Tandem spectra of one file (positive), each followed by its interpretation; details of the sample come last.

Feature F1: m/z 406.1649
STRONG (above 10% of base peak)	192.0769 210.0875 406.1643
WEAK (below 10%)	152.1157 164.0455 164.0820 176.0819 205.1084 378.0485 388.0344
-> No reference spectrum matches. Formula candidates: C16H28N3O7S+ (score 0.35, explains 67%). Energy setting: 30.

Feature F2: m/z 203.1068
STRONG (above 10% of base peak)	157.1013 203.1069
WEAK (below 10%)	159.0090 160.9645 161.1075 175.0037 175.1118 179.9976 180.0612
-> Ion formula probably C13H15O2+. Possibly formed in the source. (p = 0.80). Energy setting: 15.

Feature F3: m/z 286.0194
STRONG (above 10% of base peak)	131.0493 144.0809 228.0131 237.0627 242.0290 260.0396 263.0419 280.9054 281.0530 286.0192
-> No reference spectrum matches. Formula: undetermined. Precursor loses CO2 to 242.0290. Energy setting: 20.

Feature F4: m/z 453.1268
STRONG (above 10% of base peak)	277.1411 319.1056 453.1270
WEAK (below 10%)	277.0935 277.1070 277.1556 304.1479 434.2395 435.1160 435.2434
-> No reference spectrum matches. Formula: undetermined. Precursor loses H2O to 435.1160, C6H8O6 to 277.0935. Energy setting: 20.

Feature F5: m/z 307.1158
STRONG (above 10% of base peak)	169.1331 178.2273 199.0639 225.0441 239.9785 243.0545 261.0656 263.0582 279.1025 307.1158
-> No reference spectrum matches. Formula: undetermined. Energy setting: 30.

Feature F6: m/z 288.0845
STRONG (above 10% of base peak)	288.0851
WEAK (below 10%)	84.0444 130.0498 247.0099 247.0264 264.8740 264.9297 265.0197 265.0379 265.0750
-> Ion formula C13H15NNaO5+; adduct and structure open. Another ion of the same compound would help confirm this. Energy setting: 10.

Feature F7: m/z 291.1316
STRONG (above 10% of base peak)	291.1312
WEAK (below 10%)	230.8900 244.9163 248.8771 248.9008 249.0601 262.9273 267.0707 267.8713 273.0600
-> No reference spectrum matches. Formula: undetermined. Energy setting: 10.

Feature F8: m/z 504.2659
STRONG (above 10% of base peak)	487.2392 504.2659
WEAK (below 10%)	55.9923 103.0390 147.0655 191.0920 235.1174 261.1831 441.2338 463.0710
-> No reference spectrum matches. Formula candidates: C20H42NO13+ (score 0.72, explains 44%). If right, neutral C20H38O13, [M+NH4]+. Assuming C20H42NO13+: fragments: 487.2392 C20H39O13+, 441.2338 C19H37O11+, 235.1174 C10H19O6+, 191.0920 C8H15O5+, 147.0655 C6H11O4+, 103.0390 C4H7O3+. Precursor loses NH3 to 487.2392. Energy setting: 10.

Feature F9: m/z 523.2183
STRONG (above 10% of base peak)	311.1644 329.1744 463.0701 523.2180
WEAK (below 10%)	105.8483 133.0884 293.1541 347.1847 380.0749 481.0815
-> Fragments: 329.1744 C20H25O4+, 311.1644 C20H23O3+, 293.1541 C20H21O2+. Ion formula probably C26H35O11+. (p = 0.78). Energy setting: 10.

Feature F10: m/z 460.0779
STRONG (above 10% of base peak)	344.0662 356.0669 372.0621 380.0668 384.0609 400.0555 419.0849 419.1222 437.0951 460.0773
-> Main product ions: 400.0555 C18H14ClF3NO4+, 384.0609 C18H14ClF3NO3+, 380.0668 C19H14ClF3NO2+, 372.0621 C17H14ClF3NO3+, 356.0669 C17H14ClF3NO2+. Ion formula probably C20H18ClF3NO6+. Class: Benzene and substituted derivatives. (p = 0.64). Energy setting: 15.
Chance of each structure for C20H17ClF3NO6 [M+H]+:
  38% COc1cccc(C2OC(CC(=O)O)C(=O)Nc3cc(C(F)(F)F)c(Cl)cc32)c1OC
  62% something else

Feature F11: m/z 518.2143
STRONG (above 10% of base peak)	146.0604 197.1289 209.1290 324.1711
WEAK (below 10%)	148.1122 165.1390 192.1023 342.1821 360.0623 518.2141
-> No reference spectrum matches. Formula: undetermined. By mass alone: 165.1390 C10H17N2+, 148.1122 C10H14N+. Energy setting: 15.

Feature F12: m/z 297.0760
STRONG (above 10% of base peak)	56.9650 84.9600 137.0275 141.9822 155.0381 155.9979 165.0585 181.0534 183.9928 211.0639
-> Probably not a sample metabolite as such: calcium adduct ion, CaC8H20N3O4Cl+. (p = 0.50). Energy setting: 60.

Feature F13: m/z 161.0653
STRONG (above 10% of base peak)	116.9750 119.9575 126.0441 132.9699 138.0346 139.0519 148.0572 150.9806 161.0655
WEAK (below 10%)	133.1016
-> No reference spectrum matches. Formula: undetermined. Energy setting: 20.

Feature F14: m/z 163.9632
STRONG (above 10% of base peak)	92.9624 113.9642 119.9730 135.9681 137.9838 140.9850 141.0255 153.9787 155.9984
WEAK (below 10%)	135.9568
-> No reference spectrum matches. Formula: undetermined. Precursor loses CO to 135.9681, CO2 to 119.9730. Energy setting: 20.

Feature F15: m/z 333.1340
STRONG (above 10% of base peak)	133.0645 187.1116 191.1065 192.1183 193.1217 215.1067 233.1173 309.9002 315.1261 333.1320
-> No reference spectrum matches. Formula: undetermined. Energy setting: 20.

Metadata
Organism listed for the study: Homo sapiens
Data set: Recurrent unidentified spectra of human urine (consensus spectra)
